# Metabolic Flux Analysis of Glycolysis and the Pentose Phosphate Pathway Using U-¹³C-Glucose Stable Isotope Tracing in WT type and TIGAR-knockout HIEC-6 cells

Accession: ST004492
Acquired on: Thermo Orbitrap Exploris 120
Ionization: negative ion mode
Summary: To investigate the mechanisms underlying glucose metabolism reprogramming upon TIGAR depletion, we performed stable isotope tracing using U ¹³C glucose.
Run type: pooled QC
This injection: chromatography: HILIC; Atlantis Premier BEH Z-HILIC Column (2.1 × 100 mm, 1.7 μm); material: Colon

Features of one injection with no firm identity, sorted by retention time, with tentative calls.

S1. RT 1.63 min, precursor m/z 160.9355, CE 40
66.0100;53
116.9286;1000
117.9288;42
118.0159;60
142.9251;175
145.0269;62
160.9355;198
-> Likely inorganic or metal-containing ion. (p = 0.80)

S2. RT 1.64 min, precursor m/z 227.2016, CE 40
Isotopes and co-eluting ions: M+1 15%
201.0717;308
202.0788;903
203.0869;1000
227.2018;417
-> Ion formula C14H27O2-; adduct and structure open. Some main peaks are unassigned, so the spectrum may be mixed.

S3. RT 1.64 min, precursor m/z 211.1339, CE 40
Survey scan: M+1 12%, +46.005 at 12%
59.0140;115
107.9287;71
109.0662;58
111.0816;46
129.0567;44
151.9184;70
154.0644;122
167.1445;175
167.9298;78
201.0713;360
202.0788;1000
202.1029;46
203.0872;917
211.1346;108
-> C12H19O3-; most likely C12H20O3 as [M-H]-. No structure assigned. Some main peaks are unassigned, so the spectrum may be mixed.

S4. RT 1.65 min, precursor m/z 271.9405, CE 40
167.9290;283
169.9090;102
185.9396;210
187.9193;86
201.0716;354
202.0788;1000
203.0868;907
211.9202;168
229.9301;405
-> Losses from the precursor: C2H2O to 229.9301, C2H4O2 to 211.9202, C3H2O3 to 185.9396.

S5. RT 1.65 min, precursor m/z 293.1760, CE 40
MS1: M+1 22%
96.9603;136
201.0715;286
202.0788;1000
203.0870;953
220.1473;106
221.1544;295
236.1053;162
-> Best ion formula, uncertain: C17H25O4-. Some main peaks are unassigned, so the spectrum may be mixed.

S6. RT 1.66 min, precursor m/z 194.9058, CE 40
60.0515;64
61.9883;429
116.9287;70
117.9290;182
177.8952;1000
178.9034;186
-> Likely inorganic or metal-containing ion. (p = 0.80)

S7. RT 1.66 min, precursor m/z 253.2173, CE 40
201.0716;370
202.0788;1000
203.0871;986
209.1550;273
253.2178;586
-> C16H29O2-; most likely C16H30O2 as [M-H]-. No structure assigned. Some main peaks are unassigned, so the spectrum may be mixed. The spectrum may be mixed.

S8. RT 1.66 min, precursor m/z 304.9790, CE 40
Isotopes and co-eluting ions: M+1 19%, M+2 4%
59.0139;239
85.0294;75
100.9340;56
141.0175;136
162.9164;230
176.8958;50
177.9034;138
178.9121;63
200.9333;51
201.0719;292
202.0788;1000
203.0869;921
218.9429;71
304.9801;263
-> Unassigned.

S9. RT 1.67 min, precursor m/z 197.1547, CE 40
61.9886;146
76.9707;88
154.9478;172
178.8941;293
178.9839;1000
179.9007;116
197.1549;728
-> Best ion formula, uncertain: C12H21O2-. The spectrum may be mixed.

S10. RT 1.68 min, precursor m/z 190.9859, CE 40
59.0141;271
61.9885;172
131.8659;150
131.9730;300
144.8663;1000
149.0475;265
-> Likely inorganic or metal-containing ion. (p = 0.80) The spectrum may be mixed.

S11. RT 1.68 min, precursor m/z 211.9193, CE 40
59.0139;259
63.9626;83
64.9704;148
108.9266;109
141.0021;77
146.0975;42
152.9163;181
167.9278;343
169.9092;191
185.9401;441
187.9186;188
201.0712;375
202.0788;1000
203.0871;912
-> Likely inorganic or metal-containing ion. (p = 0.80) The spectrum may be mixed.

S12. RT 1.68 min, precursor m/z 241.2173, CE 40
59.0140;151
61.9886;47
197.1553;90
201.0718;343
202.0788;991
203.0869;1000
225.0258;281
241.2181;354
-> Ion formula C15H29O2-; adduct and structure open. Some main peaks are unassigned, so the spectrum may be mixed. The spectrum may be mixed.

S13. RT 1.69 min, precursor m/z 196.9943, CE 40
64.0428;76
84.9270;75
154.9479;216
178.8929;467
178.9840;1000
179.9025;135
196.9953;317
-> Likely inorganic or metal-containing ion. (p = 0.80) The spectrum may be mixed.

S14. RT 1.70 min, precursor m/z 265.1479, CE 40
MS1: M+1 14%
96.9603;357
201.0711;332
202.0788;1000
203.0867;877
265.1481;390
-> Ion formula C12H25O4S-; adduct and structure open. Some main peaks are unassigned, so the spectrum may be mixed.

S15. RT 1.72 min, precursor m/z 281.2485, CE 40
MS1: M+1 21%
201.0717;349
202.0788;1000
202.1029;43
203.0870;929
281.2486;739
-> Ion formula C18H33O2-; adduct and structure open. Some main peaks are unassigned, so the spectrum may be mixed.

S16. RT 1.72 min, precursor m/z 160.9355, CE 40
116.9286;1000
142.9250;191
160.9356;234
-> Likely inorganic or metal-containing ion. (p = 0.80)
